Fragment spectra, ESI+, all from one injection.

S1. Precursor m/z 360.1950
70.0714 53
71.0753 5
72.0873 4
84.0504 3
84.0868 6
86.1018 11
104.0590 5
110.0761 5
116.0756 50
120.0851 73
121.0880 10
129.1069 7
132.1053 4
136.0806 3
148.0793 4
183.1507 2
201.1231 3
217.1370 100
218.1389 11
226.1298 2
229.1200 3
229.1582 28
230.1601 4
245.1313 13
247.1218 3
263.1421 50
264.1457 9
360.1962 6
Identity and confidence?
Ion C16H30N3O4S+, likely [M+H]+ of C16H29N3O4S; structure open. This scan alone may not settle the call. Confidence 0.77. Observed at 180 s.
Assigned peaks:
  120.0851 = C5H14NS+
  217.1370 = C10H21N2OS+
  245.1313 = C11H21N2O2S+
  263.1421 = C11H23N2O3S+ loss of C5H7NO
  360.1962 = precursor

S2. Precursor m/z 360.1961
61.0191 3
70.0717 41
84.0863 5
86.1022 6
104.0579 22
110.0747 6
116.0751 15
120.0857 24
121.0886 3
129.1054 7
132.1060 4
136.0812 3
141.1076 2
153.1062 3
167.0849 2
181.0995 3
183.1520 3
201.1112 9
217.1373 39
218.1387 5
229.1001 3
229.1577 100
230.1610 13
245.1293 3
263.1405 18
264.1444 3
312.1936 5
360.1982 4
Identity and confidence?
Ion C16H30N3O4S+, likely [M+H]+ of C16H29N3O4S; structure open. Confidence 0.84. Observed at 185 s.
Assigned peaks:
  217.1373 = C10H21N2OS+
  312.1936 = C15H26N3O4+ loss of CH4S
  360.1982 = precursor

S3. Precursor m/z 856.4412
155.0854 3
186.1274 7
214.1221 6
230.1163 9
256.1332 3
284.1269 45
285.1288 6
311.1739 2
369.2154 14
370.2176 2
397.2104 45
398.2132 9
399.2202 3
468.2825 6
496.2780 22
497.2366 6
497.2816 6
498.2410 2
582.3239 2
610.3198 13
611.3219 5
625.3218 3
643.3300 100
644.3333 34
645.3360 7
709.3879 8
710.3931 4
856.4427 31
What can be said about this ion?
Ion C37H62N9O14+, likely [M+H]+ of C37H61N9O14; structure open. Class: Carboxylic acids and derivatives. Confidence 0.85. Observed at 186 s.
Candidates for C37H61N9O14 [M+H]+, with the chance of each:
  CCC(C)C(NC(=O)C(CCC(=O)O)NC(=O)CNC(=O)C1CCCN1C(=O)C(NC(=O)C(N)CC(N)=O)C(C)C)C(=O)NC(C(=O)NC(CCC(=O)O)C(=O)O)C(C)C (in silico) 7%
  CC(C)CC(NC(=O)C(CCC(=O)O)NC(=O)CNC(=O)C1CCCN1C(=O)C(NC(=O)C(N)CC(N)=O)C(C)C)C(=O)NC(C(=O)NC(CCC(=O)O)C(=O)O)C(C)C (in silico) 4%
  not listed 89%
Assigned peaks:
  186.1274 = C13H16N+
  214.1221 = C14H16NO+
  856.4427 = precursor

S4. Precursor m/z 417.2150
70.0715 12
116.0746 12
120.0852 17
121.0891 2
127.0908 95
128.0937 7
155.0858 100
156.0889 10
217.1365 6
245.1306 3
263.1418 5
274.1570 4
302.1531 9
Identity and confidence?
Ion C21H29N4O5+, likely [M+H]+ of C21H28N4O5; structure open. Observed at 189 s.

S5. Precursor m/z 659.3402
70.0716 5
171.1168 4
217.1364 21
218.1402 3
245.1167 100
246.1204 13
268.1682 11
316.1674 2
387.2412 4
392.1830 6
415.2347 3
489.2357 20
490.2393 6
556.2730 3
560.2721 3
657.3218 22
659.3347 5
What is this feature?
Likely CC(NC(=O)C(N)C(C)C)C(=O)N1CCCC1C(=O)NC(Cc1ccccc1)C(=O)N1CCCC1C(=O)NC(CCC(=O)O)C(=O)O or a close isomer (C32H46N6O9, [M+H]+). Class: Carboxylic acids and derivatives. Confidence 0.79. Observed at 191 s.
Candidates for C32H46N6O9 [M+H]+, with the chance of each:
  CC(NC(=O)C(N)C(C)C)C(=O)N1CCCC1C(=O)NC(Cc1ccccc1)C(=O)N1CCCC1C(=O)NC(CCC(=O)O)C(=O)O 79%
  not listed 21%

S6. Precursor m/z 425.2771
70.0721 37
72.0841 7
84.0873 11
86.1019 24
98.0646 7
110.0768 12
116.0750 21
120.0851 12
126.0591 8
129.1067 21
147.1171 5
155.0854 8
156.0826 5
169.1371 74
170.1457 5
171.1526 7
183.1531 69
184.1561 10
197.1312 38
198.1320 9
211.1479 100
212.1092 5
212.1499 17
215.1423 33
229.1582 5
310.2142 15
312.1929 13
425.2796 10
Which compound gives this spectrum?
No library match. No formula scored well. Observed at 193 s.

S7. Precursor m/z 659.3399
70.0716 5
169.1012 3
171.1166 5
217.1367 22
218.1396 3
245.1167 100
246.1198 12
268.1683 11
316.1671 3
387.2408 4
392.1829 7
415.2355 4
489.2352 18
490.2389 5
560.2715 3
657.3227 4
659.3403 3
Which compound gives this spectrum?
Likely CC(NC(=O)C(N)C(C)C)C(=O)N1CCCC1C(=O)NC(Cc1ccccc1)C(=O)N1CCCC1C(=O)NC(CCC(=O)O)C(=O)O or a close isomer (C32H46N6O9, [M+H]+). Class: Carboxylic acids and derivatives. Confidence 0.80. Observed at 194 s.
Candidates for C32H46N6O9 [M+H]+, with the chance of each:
  CC(NC(=O)C(N)C(C)C)C(=O)N1CCCC1C(=O)NC(Cc1ccccc1)C(=O)N1CCCC1C(=O)NC(CCC(=O)O)C(=O)O 80%
  not listed 20%
Assigned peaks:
  171.1166 = C13H15+
  659.3403 = precursor

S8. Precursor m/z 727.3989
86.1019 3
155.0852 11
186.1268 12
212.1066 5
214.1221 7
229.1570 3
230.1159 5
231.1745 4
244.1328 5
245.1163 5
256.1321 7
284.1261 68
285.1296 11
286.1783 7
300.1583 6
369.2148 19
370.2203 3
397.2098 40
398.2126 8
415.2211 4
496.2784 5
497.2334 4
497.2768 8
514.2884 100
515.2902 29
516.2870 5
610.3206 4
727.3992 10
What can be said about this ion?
Ion formula probably C32H55N8O11+. Confidence 0.88. Observed at 195 s.
Assigned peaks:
  155.0852 = C12H11+
  186.1268 = C13H16N+
  212.1066 = C14H14NO+
  214.1221 = C14H16NO+
  231.1745 = C16H23O+
  244.1328 = C15H18NO2+
  497.2768 = C26H41O9+
  727.3992 = precursor

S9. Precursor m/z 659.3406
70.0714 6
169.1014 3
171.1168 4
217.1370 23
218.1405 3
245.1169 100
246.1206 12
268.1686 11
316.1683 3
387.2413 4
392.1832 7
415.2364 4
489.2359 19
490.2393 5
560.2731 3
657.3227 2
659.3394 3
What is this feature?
Likely CC(NC(=O)C(N)C(C)C)C(=O)N1CCCC1C(=O)NC(Cc1ccccc1)C(=O)N1CCCC1C(=O)NC(CCC(=O)O)C(=O)O or a close isomer (C32H46N6O9, [M+H]+). Class: Carboxylic acids and derivatives. Confidence 0.80. Observed at 196 s.
Candidates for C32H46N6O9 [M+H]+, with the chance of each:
  CC(NC(=O)C(N)C(C)C)C(=O)N1CCCC1C(=O)NC(Cc1ccccc1)C(=O)N1CCCC1C(=O)NC(CCC(=O)O)C(=O)O 80%
  not listed 20%
Assigned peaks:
  171.1168 = C13H15+
  245.1169 = C15H17O3+
  268.1686 = C18H22NO+
  659.3394 = precursor

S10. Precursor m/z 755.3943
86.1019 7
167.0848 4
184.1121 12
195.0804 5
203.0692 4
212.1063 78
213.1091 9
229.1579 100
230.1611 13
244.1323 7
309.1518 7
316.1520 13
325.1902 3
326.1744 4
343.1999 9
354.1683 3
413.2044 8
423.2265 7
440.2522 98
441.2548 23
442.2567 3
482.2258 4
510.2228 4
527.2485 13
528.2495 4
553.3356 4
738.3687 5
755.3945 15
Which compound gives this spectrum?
Ion C33H55N8O12+, likely [M+H]+ of C33H54N8O12; structure open. Confidence 0.85. Observed at 198 s.
Assigned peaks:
  167.0848 = C13H11+
  184.1121 = C13H14N+
  195.0804 = C14H11O+
  212.1063 = C14H14NO+
  229.1579 = C16H21O+
  309.1518 = C9H21N6O6+
  510.2228 = C22H32N5O9+
  738.3687 = C33H52N7O12+ loss of NH3
  755.3945 = precursor

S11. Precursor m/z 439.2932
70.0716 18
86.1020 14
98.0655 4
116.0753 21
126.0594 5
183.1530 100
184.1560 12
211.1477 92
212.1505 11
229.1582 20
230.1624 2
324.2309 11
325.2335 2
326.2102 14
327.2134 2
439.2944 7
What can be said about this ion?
Composition C22H39N4O5+; not identified further. This scan alone may not settle the call. Observed at 202 s.

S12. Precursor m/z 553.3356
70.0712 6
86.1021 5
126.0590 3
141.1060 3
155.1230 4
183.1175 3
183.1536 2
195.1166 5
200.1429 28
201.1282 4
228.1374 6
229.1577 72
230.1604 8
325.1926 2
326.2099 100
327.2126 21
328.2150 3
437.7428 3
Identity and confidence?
Tentatively CCC(C)C(NC(=O)C(N)CC(N)=O)C(=O)N1CCCC1C(=O)N1CCCC1C(=O)NC(CC(C)C)C(=O)O or a related isomer (C26H44N6O7, [M+H]+). Class: Polypeptides. Confidence 0.52. Observed at 203 s.
Candidates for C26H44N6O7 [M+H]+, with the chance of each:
  CCC(C)C(NC(=O)C(N)CC(N)=O)C(=O)N1CCCC1C(=O)N1CCCC1C(=O)NC(CC(C)C)C(=O)O 30%
  CCC(C)C(NC(=O)C1CCCN1C(=O)C1CCCN1C(=O)C(NC(=O)C(N)CC(N)=O)C(C)CC)C(=O)O (in silico) 10%
  not listed 60%
Assigned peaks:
  195.1166 = C15H15+
  200.1429 = C14H18N+
  228.1374 = C15H18NO+

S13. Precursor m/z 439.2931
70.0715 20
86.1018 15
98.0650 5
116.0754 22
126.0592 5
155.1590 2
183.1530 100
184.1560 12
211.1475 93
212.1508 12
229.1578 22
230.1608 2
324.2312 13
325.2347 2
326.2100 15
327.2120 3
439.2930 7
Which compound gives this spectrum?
Ion C22H39N4O5+, likely [M+H]+ of C22H38N4O5; structure open. Observed at 204 s.

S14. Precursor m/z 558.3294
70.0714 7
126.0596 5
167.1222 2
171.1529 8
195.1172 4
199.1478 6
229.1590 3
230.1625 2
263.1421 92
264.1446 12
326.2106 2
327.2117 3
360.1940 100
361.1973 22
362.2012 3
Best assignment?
Likely CC(C)C(N)C(=O)NC(C(=O)N1CCCC1C(=O)N1CCCC1C(=O)NC(Cc1ccccc1)C(=O)O)C(C)C or a close isomer (C29H43N5O6, [M+H]+). Class: Polypeptides. Confidence 0.78. Observed at 207 s.
Candidates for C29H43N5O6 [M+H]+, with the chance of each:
  CC(C)C(N)C(=O)NC(C(=O)N1CCCC1C(=O)N1CCCC1C(=O)NC(Cc1ccccc1)C(=O)O)C(C)C 78%
  not listed 22%
Assigned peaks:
  195.1172 = C15H15+
  199.1478 = C15H19+
  263.1421 = C19H19O+
  360.1940 = C19H26N3O4+

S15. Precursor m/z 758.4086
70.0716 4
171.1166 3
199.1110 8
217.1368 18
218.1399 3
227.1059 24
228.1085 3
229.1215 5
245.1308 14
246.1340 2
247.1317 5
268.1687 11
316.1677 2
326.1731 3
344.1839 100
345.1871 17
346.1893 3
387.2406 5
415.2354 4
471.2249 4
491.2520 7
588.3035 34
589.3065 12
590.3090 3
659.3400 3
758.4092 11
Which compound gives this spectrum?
Ion C37H56N7O10+, likely [M+H]+ of C37H55N7O10; structure open. Class: Carboxylic acids and derivatives. Confidence 0.88. Observed at 212 s.
Candidates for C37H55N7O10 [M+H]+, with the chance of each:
  CC(NC(=O)C(N)C(C)C)C(=O)N1CCCC1C(=O)NC(Cc1ccccc1)C(=O)N1CCCC1C(=O)NC(CCC(=O)O)C(=O)NC(C(=O)O)C(C)C (in silico) 22%
  not listed 78%
Assigned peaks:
  199.1110 = C14H15O+
  245.1308 = C19H17+
  268.1687 = C18H22NO+
  758.4092 = precursor

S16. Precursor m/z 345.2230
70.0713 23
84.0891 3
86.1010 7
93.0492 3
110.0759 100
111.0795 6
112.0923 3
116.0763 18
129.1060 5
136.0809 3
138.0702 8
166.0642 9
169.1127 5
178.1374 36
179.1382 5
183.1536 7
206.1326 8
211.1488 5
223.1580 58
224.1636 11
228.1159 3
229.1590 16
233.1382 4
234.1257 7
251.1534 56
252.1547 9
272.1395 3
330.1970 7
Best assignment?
Probably not a sample metabolite as such: magnesium adduct ion, MgC13H34N2O5Na+. Confidence 0.51. Observed at 216 s.

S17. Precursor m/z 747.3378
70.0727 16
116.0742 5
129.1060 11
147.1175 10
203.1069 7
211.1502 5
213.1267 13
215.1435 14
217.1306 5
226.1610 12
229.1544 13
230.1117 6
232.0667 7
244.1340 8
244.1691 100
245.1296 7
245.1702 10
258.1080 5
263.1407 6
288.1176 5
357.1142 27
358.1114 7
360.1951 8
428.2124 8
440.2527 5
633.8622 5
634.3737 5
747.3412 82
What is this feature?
Ion formula probably C30H51N8O12S+. The call may need more than this one scan. Confidence 0.52. Observed at 216 s.
Assigned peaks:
  147.1175 = C11H15+
  213.1267 = C15H17O+
  215.1435 = C15H19O+
  217.1306 = C8H17N4O3+
  229.1544 = C11H21N2O3+
  244.1691 = C16H22NO+
  747.3412 = precursor

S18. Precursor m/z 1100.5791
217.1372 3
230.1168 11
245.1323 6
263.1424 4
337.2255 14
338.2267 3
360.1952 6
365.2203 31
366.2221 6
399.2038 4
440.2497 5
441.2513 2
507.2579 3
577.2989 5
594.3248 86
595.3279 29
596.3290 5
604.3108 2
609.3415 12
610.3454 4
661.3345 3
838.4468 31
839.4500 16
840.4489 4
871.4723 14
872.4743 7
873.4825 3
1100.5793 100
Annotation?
Composition C55H78N11O13+; not identified further. Class: Carboxylic acids and derivatives. Confidence 0.98. Observed at 220 s.
Assigned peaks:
  263.1424 = C19H19O+
  1100.5793 = precursor

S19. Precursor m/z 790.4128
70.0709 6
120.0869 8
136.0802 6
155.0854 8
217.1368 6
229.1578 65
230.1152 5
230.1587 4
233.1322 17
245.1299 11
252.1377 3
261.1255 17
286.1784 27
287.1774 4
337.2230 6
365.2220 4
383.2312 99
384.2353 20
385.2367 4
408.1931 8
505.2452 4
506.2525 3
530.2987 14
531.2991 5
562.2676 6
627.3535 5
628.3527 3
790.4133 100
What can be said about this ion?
Likely CCC(C)C(NC(=O)C1CCCN1C(=O)CNC(=O)C1CCCN1C(=O)C(Cc1ccccc1)NC(=O)C1CCCN1C(=O)C(N)Cc1ccc(O)cc1)C(=O)O or a close isomer (C41H55N7O9, [M+H]+). Confidence 0.71. Observed at 223 s.
Candidates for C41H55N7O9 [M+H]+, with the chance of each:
  CCC(C)C(NC(=O)C1CCCN1C(=O)CNC(=O)C1CCCN1C(=O)C(Cc1ccccc1)NC(=O)C1CCCN1C(=O)C(N)Cc1ccc(O)cc1)C(=O)O 71%
  not listed 29%
Assigned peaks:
  155.0854 = C12H11+
  229.1578 = C16H21O+
  233.1322 = C18H17+
  245.1299 = C14H17N2O2+
  562.2676 = C30H36N5O6+
  790.4133 = precursor

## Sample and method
Organism or sample type: Staphylococcus aureus
Mass spectrometer: maXis
Preparation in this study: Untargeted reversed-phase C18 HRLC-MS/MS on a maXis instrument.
Sample: medium: CA-MHB; method: RP-C18 untargeted HRLC-MS/MS, maXis
Title: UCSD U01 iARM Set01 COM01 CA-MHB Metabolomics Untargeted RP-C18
Keywords: UCSD U01
Repository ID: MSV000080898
